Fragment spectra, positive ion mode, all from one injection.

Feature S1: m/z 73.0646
53.0023/3
53.0387/3
55.0543/80 = C4H7+ (loss of H2O)
56.0495/2
58.0413/3
73.0646/100 = C4H9O+ precursor
Identity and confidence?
Likely formula C4H8O ([M+H]+, ion C4H9O+). Likely class: Organooxygen compounds. Confidence 0.95. RT = 1415 s.
Possible structures for C4H8O [M+H]+ (probability): Butanone, CCC(C)=O, p=0.47 | 2-methylpropanal, CC(C)C=O, p=0.11 | none of these, p=0.42

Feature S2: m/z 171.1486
57.0699/5 = C4H9+ (loss of C5H10N2O)
69.0697/1 = C5H9+ (loss of C4H10N2O)
72.0442/13 = C3H6NO+ (loss of C6H13N)
73.0282/4
74.1084/1
83.0854/3 = C6H11+ (*C1CCCCC1)
89.0708/29 = C3H9N2O+ (loss of C6H10)
114.9611/4
144.8442/1
153.1256/1
171.1487/100 = C9H19N2O+ precursor
Identity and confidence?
[M+H]+ of C9H18N2O, probably 3-Cyclohexyl-1,1-dimethylurea, CN(C)C(=O)NC1CCCCC1. Confidence 0.73. RT = 1419 s.
Possible structures for C9H18N2O [M+H]+ (probability): 3-Cyclohexyl-1,1-dimethylurea, CN(C)C(=O)NC1CCCCC1, p=0.73 | none of these, p=0.27

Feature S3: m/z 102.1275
58.0651/5 = C3H8N+ (loss of C3H8)
72.0806/2 = C4H10N+ (loss of C2H6)
74.0599/2
74.0963/11 = C4H12N+ (loss of C2H4)
102.1275/100 = C6H16N+ precursor
What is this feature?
[M+H]+ of C6H15N, probably Triethylamine, CCN(CC)CC. Likely class: Organonitrogen compounds. Confidence 0.76. RT = 1420 s.
Possible structures for C6H15N [M+H]+ (probability): Triethylamine, CCN(CC)CC, p=0.76 | none of these, p=0.24

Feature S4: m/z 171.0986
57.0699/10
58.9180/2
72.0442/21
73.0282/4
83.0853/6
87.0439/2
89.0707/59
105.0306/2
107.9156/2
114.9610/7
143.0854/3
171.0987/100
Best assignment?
Fragments with one fitting formula: 57.0699 C4H9+. No formula scored well. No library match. RT = 1424 s

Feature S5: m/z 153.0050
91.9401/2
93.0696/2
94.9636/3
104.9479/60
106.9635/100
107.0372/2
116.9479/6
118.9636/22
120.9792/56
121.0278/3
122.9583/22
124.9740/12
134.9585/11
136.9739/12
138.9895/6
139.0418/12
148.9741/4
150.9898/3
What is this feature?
Likely inorganic or metal-containing ion. Confidence 0.80. RT = 1424 s

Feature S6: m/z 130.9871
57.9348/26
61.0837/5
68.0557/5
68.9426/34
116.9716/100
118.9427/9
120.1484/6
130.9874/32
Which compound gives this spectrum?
Likely inorganic or metal-containing ion. Confidence 0.80. RT = 1424 s

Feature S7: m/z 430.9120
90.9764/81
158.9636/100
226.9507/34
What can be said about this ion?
Likely inorganic or metal-containing ion. Confidence 0.80. RT = 1425 s

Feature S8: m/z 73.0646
52.1053/2
53.0022/4
53.0386/3
55.0543/81 = C4H7+ (loss of H2O)
56.0494/3
57.0335/2
58.0413/4
73.0646/100 = C4H9O+ precursor
Annotation?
Likely formula C4H8O ([M+H]+, ion C4H9O+). Likely class: Organooxygen compounds. Confidence 0.95. RT = 1425 s.
Possible structures for C4H8O [M+H]+ (probability): Butanone, CCC(C)=O, p=0.47 | 2-methylpropanal, CC(C)C=O, p=0.11 | none of these, p=0.42

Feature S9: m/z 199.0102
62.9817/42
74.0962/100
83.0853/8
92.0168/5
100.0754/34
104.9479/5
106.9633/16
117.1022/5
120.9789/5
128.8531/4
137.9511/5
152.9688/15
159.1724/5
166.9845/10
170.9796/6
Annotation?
Likely inorganic or metal-containing ion. Confidence 0.80. RT = 1428 s

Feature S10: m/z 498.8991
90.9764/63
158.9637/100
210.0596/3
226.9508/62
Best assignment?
Likely salt cluster ion: C7H3O10F6Na6+. Confidence 0.96. RT = 1429 s

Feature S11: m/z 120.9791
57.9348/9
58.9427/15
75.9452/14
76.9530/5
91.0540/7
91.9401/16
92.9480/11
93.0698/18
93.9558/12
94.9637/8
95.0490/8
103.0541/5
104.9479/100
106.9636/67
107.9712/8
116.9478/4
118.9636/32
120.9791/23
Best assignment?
Likely inorganic or metal-containing ion. Confidence 0.80. RT = 1435 s

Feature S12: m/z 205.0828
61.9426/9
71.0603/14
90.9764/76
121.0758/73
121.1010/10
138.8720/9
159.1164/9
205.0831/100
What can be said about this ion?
Fragments with one fitting formula: 121.1010 C9H13+, 71.0603 C3H7N2+. No formula scored well. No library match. RT = 1436 s

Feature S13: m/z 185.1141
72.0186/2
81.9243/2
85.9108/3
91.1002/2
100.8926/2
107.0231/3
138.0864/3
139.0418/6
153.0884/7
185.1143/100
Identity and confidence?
Tentative composition C8H18NaO3+. This scan alone may not settle the call. RT = 1438 s

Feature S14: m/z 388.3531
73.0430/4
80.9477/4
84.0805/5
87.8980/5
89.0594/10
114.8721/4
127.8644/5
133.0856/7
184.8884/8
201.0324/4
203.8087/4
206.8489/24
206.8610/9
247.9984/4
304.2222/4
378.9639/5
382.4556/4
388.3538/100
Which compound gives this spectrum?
Fragments with one fitting formula: 89.0594 C4H9O2+, 84.0805 C5H10N+. Commonly read as 89.0594 (polyethylene glycol unit), 84.0805 (lysine or pipecolate immonium), though other structures fit. No formula scored well. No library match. RT = 1439 s

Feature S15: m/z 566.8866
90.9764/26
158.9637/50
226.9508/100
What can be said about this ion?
Likely inorganic or metal-containing ion. Confidence 0.80. RT = 1439 s

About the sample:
MS platform: Q Exactive HF
Preparation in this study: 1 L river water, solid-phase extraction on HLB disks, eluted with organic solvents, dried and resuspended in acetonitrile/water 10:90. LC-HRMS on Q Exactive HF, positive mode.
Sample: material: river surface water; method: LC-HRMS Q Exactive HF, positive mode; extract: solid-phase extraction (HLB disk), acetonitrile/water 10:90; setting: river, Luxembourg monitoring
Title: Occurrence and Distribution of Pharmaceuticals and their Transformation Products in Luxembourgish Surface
